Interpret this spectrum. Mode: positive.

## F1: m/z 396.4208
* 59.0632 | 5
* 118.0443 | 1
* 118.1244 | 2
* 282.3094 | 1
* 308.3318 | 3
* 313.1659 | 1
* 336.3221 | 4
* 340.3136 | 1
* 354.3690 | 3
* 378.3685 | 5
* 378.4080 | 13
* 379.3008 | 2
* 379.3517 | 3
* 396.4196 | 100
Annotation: Ion formula probably C26H54NO+. RT 312 s.

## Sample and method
Organism: Mus musculus
Material: dorsal root ganglia
Strain: C57BL/6
Treatment: control diet
Time: 24 weeks of age
Project: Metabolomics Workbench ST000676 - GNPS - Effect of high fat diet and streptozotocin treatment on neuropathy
